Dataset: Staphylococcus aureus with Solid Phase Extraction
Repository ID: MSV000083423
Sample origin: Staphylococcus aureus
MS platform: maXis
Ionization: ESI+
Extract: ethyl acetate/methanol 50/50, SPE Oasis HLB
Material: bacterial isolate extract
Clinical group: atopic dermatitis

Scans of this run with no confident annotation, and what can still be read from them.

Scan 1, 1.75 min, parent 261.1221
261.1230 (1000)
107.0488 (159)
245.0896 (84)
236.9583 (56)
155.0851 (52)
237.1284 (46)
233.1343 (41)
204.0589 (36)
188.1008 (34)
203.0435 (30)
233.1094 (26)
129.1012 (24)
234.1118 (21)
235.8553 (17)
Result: Best ion formula, uncertain: C14H17N2O3+.
Ranked candidates for C14H16N2O3 [M+H]+: 0.23 cyclo(tyrosyl-prolyl), O=C1NC(Cc2ccc(O)cc2)C(=O)N2CCCC12 | 0.77 other

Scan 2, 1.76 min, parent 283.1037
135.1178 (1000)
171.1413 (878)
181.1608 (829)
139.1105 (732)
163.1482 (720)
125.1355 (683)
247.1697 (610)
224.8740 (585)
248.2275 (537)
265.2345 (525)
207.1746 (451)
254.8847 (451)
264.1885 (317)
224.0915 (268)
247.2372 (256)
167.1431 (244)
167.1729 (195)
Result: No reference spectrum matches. Formula: undetermined. By mass alone: 135.1178 C10H15+.

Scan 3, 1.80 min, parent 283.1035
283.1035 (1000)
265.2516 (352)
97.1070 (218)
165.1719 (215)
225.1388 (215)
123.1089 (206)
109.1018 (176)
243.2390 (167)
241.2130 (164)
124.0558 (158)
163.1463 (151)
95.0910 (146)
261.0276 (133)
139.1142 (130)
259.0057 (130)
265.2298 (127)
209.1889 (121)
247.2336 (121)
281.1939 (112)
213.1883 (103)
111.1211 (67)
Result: Best ion formula, uncertain: C14H16N2NaO3+. This ion alone may not settle the call. Much of the strong signal is not assigned to this ion.

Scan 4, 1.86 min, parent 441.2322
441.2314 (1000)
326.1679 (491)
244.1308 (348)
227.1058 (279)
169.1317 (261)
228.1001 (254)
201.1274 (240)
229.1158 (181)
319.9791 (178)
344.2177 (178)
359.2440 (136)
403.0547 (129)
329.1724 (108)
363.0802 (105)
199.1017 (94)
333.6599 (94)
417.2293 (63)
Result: Likely formula C20H32N4O7 ([M+H]+, ion C20H33N4O7+). A better scan would help confirm this.

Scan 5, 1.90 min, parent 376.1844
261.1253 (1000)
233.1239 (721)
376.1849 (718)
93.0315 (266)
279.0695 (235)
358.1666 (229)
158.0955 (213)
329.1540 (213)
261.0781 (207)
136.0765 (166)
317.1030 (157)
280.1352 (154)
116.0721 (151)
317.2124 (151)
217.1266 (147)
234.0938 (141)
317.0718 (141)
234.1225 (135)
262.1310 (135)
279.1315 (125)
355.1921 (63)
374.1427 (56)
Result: Tentatively Pro-Tyr-Pro, O=C(NC(Cc1ccc(O)cc1)C(=O)N1CCCC1C(=O)O)C1CCCN1 or a related isomer (C19H25N3O5, [M+H]+). A better scan would help confirm this.
Ranked candidates for C19H25N3O5 [M+H]+: 0.69 Pro-Tyr-Pro, O=C(NC(Cc1ccc(O)cc1)C(=O)N1CCCC1C(=O)O)C1CCCN1 | 0.31 other

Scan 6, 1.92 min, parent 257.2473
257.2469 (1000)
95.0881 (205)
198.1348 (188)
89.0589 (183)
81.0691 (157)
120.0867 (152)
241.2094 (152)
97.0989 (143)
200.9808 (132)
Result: Likely formula C16H32O2 ([M+H]+, ion C16H33O2+).

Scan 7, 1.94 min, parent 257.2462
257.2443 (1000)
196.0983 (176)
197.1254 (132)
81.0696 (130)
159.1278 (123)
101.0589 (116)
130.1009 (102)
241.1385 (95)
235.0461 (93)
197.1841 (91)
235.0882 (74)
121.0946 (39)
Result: Best ion formula, uncertain: C16H33O2+. A better scan would help confirm this.

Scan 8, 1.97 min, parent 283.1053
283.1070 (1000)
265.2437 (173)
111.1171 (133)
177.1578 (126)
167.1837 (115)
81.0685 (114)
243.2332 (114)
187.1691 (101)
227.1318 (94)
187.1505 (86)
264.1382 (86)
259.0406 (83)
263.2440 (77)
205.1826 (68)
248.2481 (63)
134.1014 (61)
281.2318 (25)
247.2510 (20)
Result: Ion formula C14H16N2NaO3+; adduct and structure open. This ion alone may not settle the call.

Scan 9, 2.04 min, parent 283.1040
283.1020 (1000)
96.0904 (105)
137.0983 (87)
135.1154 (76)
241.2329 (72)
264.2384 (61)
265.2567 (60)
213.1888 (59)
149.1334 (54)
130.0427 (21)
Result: Ion formula C14H16N2NaO3+; adduct and structure open. This ion alone may not settle the call.

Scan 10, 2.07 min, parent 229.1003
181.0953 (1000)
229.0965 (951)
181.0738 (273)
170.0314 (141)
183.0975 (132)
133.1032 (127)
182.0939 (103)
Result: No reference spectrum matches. Tentative formulas, best first: C10H17N2O2S+ (score 0.21, explains 46%). Losses from the precursor: CH4S to 181.0953.

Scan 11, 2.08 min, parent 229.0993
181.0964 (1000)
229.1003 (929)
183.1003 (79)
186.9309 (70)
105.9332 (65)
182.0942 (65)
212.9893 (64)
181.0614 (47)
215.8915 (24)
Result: Likely formula C10H16N2O2S ([M+H]+, ion C10H17N2O2S+). A better scan would help confirm this.
Ranked candidates for C10H16N2O2S [M+H]+: 0.26 cyclo(methionylpropyl), CSCCC1NC(=O)C2CCCN2C1=O | 0.74 other

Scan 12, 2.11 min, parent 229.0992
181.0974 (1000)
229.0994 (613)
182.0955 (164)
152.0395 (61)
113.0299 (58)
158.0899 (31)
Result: Best ion formula, uncertain: C10H17N2O2S+.
Ranked candidates for C10H16N2O2S [M+H]+: 0.47 cyclo(methionylpropyl), CSCCC1NC(=O)C2CCCN2C1=O | 0.53 other

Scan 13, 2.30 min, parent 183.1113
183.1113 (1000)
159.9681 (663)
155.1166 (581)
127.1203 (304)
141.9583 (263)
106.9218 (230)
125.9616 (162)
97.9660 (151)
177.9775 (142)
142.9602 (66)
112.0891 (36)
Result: Ion formula C9H15N2O2+; adduct and structure open. A better scan would help confirm this. Much of the strong signal is not assigned to this ion.

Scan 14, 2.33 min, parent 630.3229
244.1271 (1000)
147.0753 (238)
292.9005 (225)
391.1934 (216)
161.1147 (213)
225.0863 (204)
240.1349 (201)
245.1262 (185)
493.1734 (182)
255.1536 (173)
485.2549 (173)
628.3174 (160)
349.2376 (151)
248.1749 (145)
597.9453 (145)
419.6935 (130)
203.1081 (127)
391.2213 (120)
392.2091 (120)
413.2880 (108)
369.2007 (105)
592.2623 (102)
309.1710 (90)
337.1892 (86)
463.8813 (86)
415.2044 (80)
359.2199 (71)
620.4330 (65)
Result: Likely formula C30H43N7O8 ([M+H]+, ion C30H44N7O8+). Class: Polypeptides. A better scan would help confirm this.
Ranked candidates for C30H43N7O8 [M+H]+: 0.20 NCCCCC(NC(=O)C1CCC(=O)N1)C(=O)NC(Cc1ccccc1)C(=O)N1CCCC1C(=O)NC(CCC(N)=O)C(=O)O (in silico) | 0.80 other

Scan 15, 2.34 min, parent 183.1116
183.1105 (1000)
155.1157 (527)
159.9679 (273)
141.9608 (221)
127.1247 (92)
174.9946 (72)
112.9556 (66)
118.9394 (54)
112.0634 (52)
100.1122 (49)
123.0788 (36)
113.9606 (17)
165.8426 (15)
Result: Likely formula C9H14N2O2 ([M+H]+, ion C9H15N2O2+).
